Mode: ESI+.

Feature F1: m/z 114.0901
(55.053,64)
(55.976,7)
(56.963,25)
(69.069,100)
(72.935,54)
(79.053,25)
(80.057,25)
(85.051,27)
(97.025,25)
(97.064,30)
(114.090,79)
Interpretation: Ion C6H12NO+, likely [M+H]+ of C6H11NO; structure open. RT = 20.0 min.
Structure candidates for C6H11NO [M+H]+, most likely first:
- Caprolactam, OC1=NCCCCC1 17%
- 4-amino-2-methylpent-2-enal, CC(C=O)=CC(C)N 10%
- 5-amino-3-methylpent-2-enal, CC(=CC=O)CCN 5%
- not listed 68%
Assigned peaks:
- 114.090: C6H12NO+ (precursor)
- 97.064: C6H9O+ (loss of NH3)
- 79.053: C6H7+ (loss of H2O + NH3)
- 69.069: C5H9+ (loss of CH3NO)
- 55.053: C4H7+ (loss of C2H5NO)

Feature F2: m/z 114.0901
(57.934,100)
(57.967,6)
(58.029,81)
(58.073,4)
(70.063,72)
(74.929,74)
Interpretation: Ion C6H12NO+, likely [M+H]+ of C6H11NO; structure open. Some main peaks are unassigned, so the spectrum may be mixed. RT = 20.0 min

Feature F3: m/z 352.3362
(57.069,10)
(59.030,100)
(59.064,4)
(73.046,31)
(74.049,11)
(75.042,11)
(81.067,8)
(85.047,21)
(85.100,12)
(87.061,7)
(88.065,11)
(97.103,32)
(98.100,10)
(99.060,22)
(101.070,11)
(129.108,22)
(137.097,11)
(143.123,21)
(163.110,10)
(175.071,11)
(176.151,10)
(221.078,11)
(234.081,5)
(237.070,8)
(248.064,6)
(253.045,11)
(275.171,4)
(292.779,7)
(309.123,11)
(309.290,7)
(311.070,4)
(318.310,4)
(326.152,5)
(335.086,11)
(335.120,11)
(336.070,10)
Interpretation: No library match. No formula scored well. Small ions: 101.070 C4H9N2O+, 85.100 C6H13+, 57.069 C4H9+. RT = 20.0 min

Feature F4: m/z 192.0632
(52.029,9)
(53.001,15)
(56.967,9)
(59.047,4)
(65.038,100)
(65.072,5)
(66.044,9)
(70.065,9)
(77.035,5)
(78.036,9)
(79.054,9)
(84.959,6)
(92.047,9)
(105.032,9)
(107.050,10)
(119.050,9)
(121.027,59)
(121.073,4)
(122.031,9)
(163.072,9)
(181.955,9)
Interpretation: Tentative composition C10H10NO3+. RT = 20.1 min.
Assigned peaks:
- 121.027: C7H5O2+ (loss of C3H5NO)
- 105.032: C7H5O+ (loss of C3H5NO2)
- 79.054: C6H7+ (loss of C4H3NO3)
- 65.038: C5H5+ (loss of C5H5NO3)
- 53.001: C3HO+ (loss of C7H9NO2)

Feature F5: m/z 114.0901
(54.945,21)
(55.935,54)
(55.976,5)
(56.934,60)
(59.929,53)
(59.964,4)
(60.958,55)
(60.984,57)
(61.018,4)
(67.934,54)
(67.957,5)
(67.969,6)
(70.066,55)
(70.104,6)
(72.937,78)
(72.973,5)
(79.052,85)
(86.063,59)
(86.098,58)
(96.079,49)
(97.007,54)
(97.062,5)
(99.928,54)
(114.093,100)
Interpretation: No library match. No formula scored well. Precursor loses H2O to 96.079, H2O + NH3 to 79.052. Small ions: 70.066 C4H8N+. Commonly read as 70.066 (proline immonium), though other structures fit. RT = 20.1 min

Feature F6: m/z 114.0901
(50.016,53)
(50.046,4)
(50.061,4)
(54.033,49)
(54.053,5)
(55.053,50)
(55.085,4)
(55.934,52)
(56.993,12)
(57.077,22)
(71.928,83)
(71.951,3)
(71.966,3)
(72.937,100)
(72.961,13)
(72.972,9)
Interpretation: Ion C6H12NO+, likely [M+H]+ of C6H11NO; structure open. Some main peaks are unassigned, so the spectrum may be mixed. RT = 20.1 min

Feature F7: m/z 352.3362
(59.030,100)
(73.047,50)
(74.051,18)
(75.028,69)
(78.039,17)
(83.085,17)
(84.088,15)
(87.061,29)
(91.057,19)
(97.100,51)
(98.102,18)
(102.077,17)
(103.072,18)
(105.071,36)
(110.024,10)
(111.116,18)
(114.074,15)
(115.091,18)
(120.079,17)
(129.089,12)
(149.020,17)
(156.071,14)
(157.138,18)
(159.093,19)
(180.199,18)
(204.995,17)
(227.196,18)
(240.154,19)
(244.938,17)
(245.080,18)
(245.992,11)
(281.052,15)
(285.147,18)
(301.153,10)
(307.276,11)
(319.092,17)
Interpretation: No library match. No formula scored well. Small ions: 120.079 C8H10N+, 111.116 C8H15+, 97.100 C7H13+, 83.085 C6H11+. Commonly read as 120.079 (phenylalanine immonium), though other structures fit. RT = 20.1 min

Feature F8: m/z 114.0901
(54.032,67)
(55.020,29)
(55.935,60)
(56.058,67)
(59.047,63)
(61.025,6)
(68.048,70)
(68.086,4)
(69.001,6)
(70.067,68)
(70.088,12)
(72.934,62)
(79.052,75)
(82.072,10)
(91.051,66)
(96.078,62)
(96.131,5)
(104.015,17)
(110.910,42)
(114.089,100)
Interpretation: Tentative composition C6H12NO+. Some main peaks are unassigned, so the spectrum may be mixed. RT = 20.2 min

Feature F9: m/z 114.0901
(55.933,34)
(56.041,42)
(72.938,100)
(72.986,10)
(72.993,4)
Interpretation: Tentative composition C6H12NO+. Some main peaks are unassigned, so the spectrum may be mixed. RT = 20.2 min

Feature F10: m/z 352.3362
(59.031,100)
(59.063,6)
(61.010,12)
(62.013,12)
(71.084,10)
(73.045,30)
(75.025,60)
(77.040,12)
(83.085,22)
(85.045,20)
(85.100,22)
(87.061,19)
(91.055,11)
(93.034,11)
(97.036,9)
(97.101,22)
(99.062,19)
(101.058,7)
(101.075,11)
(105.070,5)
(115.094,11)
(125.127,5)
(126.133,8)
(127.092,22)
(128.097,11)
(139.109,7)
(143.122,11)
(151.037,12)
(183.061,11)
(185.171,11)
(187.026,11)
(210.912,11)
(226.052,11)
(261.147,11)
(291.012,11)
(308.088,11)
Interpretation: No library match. No formula scored well. Small ions: 105.070 C8H9+, 97.101 C7H13+, 85.100 C6H13+, 83.085 C6H11+. RT = 20.2 min

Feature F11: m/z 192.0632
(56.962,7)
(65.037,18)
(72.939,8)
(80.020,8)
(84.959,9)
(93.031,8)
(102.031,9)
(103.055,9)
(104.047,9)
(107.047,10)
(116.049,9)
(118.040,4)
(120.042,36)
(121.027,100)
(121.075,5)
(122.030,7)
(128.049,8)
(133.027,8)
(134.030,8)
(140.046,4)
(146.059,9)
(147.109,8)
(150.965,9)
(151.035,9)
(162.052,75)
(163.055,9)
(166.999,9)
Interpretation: Tentative composition C10H10NO3+. RT = 20.2 min

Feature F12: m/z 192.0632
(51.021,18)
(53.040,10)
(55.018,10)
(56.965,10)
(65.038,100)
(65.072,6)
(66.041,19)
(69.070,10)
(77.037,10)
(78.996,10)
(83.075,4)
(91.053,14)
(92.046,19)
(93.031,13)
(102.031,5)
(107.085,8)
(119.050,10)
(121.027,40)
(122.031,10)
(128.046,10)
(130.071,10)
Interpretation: Tentative composition C10H10NO3+. A better scan would help confirm this. RT = 20.2 min.
Assigned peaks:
- 121.027: C7H5O2+ (loss of C3H5NO)
- 91.053: C7H7+ (loss of C3H3NO3)
- 77.037: C6H5+ (loss of C4H5NO3)
- 65.038: C5H5+ (loss of C5H5NO3)
- 55.018: C3H3O+ (loss of C7H7NO2)

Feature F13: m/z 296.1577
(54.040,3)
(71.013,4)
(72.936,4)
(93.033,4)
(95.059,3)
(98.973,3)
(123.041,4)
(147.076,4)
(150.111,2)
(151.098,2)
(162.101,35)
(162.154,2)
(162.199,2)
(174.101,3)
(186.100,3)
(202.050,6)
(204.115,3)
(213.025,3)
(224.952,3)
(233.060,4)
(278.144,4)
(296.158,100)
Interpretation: Ion C14H22N3O4+, likely [M+H]+ of C14H21N3O4; structure open. A better scan would help confirm this. RT = 20.3 min.
Structure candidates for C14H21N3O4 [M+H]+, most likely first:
- Cc1cc2nc(N)n(CC(O)C(O)C(O)CO)c2cc1C (in silico) 17%
- not listed 83%
Assigned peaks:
- 296.158: C14H22N3O4+ (precursor)
- 186.100: C11H12N3+ (loss of C3H10O4)
- 174.101: C10H12N3+ (loss of C4H10O4)
- 162.101: C9H12N3+ (loss of C5H10O4)
- 150.111: C6H16NO3+ (loss of C8H6N2O)
- 147.076: C5H11N2O3+ (loss of C9H11NO)
- 123.041: C5H5N3O+•
- 95.059: C5H7N2+
- 93.033: C6H5O+
- 71.013: C3H3O2+

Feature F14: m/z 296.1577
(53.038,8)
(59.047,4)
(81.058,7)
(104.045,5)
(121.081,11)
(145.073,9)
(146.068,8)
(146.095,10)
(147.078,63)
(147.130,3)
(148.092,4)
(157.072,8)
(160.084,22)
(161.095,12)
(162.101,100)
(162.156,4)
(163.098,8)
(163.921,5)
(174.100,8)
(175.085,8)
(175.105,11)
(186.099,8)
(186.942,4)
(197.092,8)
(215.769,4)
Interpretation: Ion C14H22N3O4+, likely [M+H]+ of C14H21N3O4; structure open. A better scan would help confirm this. RT = 20.3 min.
Structure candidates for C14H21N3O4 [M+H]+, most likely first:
- Cc1cc2nc(N)n(CC(O)C(O)C(O)CO)c2cc1C (in silico) 17%
- not listed 83%
Assigned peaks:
- 197.092: C9H13N2O3+ (loss of C5H9NO)
- 175.085: C10H11N2O+ (loss of C4H11NO3)
- 174.100: C10H12N3+ (loss of C4H10O4)
- 162.101: C9H12N3+ (loss of C5H10O4)
- 161.095: C11H13O+ (loss of C3H9N3O3)
- 146.095: C10H12N+ (loss of C4H10N2O4)
- 53.038: C4H5+

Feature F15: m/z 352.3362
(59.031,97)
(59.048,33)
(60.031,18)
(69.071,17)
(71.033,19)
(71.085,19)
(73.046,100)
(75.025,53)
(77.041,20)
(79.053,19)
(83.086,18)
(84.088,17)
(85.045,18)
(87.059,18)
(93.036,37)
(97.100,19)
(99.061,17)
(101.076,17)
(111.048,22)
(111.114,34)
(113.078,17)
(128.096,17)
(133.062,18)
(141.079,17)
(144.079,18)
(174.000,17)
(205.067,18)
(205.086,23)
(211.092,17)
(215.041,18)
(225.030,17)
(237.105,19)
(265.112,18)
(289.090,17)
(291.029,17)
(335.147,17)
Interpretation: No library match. No formula scored well. Small ions: 97.100 C7H13+, 83.086 C6H11+, 71.085 C5H11+, 59.048 C3H7O+. RT = 20.3 min

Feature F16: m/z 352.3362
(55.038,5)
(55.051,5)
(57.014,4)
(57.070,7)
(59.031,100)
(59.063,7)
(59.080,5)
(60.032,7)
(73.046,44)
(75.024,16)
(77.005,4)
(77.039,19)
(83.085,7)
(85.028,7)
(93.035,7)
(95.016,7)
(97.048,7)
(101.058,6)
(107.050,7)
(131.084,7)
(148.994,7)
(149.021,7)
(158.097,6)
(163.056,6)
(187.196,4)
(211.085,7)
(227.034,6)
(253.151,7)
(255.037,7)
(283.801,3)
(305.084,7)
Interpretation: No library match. No formula scored well. Small ions: 131.084 C10H11+, 85.028 C4H5O2+, 83.085 C6H11+, 57.070 C4H9+. RT = 20.3 min

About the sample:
Sample origin: Brachypodium distachyon
Acquired on: 6520 Quadrupole Time-of-Flight LC/MS
Sample metadata: material: plant growth solution; strain: Bd21 and SBW25
Dataset: Exometabolome of Brachypodium and rhizosphere Pseudomonas fluorescens with and without Fe
Keywords: Grass, Pseudomonas, Iron deficiency, Phytosiderophore
Accession: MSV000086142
